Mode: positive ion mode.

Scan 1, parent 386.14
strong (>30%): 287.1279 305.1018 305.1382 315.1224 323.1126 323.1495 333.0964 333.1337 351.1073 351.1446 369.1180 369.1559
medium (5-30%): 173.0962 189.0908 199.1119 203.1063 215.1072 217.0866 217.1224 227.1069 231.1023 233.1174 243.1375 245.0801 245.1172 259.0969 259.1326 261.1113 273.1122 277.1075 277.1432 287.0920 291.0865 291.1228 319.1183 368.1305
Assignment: No confident match or formula. Elutes at 4.1 min.

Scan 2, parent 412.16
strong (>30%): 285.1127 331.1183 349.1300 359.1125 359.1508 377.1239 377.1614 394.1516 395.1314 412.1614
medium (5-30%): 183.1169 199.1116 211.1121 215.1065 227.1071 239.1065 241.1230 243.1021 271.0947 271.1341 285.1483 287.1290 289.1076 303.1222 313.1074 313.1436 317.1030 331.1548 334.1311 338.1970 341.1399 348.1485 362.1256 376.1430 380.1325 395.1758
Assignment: No annotation. Elutes at 3.9 min.

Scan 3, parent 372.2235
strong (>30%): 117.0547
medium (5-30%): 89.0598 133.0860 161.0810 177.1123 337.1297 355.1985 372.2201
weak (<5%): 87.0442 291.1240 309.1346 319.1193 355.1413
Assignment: Small ions: 161.0810 C7H13O4+, 133.0860 C6H13O3+, 117.0547 C5H9O3+, 89.0598 C4H9O2+. Often a marker: 133.0860 (polyethylene glycol unit), 89.0598 (polyethylene glycol unit); isomers are possible. Elutes at 4.1 min.

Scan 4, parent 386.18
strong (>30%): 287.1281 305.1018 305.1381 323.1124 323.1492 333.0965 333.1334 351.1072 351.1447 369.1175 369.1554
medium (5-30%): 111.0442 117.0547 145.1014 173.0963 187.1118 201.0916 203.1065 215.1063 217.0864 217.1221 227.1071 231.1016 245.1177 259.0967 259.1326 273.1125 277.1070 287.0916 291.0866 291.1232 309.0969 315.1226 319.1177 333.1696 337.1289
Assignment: Small ions: 145.1014 C11H13+, 117.0547 C5H9O3+, 111.0442 C6H7O2+. Elutes at 4.1 min.

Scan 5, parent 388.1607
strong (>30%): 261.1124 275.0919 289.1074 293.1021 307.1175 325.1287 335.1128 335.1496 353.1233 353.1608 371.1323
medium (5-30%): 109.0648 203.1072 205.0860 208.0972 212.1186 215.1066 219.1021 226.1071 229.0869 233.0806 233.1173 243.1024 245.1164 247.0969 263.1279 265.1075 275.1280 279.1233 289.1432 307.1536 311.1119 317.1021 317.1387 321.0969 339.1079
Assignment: Small ions: 109.0648 C7H9O+. Elutes at 4.1 min.

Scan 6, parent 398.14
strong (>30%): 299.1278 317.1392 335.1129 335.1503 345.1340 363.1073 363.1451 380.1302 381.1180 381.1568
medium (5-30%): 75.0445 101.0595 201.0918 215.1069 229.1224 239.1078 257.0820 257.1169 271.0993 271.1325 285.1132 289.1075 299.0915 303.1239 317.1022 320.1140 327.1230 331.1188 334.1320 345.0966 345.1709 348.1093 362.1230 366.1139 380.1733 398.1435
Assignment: Small ions: 101.0595 C5H9O2+, 75.0445 C3H7O2+. Elutes at 4.1 min.

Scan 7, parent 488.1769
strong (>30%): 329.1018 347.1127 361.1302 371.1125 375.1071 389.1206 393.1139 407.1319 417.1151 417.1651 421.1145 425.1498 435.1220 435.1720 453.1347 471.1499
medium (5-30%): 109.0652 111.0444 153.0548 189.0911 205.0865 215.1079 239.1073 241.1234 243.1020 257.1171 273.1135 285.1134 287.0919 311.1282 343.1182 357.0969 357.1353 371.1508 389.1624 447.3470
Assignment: Small ions: 153.0548 C8H9O3+, 111.0444 C6H7O2+, 109.0652 C7H9O+. Elutes at 3.9 min.

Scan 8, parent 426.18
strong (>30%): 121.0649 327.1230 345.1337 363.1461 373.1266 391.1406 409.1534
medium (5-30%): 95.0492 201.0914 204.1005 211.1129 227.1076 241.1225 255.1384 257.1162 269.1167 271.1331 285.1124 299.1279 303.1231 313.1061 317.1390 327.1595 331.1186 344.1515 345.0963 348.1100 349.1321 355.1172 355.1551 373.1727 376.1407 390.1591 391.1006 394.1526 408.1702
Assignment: Small ions: 121.0649 C8H9O+, 95.0492 C6H7O+. Elutes at 4.1 min.

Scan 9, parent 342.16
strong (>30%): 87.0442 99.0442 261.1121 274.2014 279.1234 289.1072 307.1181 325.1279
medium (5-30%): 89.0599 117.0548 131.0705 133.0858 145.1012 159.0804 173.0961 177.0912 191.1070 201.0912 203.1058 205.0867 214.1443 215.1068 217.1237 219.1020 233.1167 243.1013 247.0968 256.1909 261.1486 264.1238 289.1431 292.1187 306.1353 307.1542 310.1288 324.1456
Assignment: Likely calcium adduct ion: CaC16H27N2O2Na+. Confidence 0.65. Elutes at 4.2 min.

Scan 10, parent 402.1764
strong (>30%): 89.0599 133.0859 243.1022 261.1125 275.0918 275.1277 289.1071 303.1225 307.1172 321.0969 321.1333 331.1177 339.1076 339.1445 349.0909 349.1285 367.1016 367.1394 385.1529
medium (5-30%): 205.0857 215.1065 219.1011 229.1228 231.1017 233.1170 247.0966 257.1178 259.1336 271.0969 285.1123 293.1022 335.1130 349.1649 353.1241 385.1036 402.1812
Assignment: Small ions: 133.0859 C6H13O3+, 89.0599 C4H9O2+. Often a marker: 133.0859 (polyethylene glycol unit), 89.0599 (polyethylene glycol unit); isomers are possible. Elutes at 4.0 min.

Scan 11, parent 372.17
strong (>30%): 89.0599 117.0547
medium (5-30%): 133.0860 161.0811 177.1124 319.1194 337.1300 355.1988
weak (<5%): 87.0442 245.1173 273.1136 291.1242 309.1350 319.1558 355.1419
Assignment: Reads as metal adduct ion. This scan alone may not settle the call. Confidence 0.78. Elutes at 4.1 min.

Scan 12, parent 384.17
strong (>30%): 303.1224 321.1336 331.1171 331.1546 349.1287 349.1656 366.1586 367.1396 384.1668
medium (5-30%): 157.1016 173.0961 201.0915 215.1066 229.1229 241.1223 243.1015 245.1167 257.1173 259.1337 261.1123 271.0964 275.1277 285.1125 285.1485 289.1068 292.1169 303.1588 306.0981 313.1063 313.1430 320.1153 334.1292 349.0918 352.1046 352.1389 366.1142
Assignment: Reads as metal adduct ion. Confidence 0.78. Elutes at 4.2 min.

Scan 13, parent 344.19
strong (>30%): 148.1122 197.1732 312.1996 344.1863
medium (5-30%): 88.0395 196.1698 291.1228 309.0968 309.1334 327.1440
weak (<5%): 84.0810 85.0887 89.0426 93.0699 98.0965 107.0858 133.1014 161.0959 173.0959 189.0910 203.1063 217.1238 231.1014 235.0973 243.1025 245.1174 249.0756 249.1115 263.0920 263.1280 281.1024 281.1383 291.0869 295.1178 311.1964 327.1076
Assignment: Small ions: 148.1122 C10H14N+, 88.0395 C3H6NO2+. Elutes at 4.2 min.

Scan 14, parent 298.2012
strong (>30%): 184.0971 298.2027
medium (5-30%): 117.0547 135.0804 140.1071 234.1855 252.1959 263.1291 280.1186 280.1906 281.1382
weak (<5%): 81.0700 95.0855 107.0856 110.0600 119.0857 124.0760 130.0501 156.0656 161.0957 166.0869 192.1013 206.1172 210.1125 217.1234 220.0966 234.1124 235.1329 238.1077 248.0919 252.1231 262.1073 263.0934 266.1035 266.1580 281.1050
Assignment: Small ions: 156.0656 C7H10NO3+, 140.1071 C8H14NO+, 135.0804 C9H11O+, 124.0760 C7H10NO+, 119.0857 C9H11+, 117.0547 C5H9O3+, 107.0856 C8H11+, 95.0855 C7H11+, 81.0700 C6H9+. Elutes at 4.0 min.

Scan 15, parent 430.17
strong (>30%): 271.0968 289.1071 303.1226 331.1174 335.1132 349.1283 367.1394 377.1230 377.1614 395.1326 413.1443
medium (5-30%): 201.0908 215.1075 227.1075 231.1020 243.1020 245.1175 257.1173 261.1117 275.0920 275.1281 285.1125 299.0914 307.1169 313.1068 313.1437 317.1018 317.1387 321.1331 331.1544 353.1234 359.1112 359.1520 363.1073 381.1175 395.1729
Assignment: No annotation. Elutes at 4.1 min.

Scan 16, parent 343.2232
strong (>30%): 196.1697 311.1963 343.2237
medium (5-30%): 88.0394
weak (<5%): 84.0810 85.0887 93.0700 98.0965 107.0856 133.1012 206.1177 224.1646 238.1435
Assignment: Small ions: 88.0394 C3H6NO2+. Elutes at 4.2 min.

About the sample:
Source given for the study: environmental samples
Mass spectrometer: Q Exactive
Material: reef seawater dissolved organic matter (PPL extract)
Setting: coral reef, Moorea
Extract: solid-phase extraction (PPL)
Project: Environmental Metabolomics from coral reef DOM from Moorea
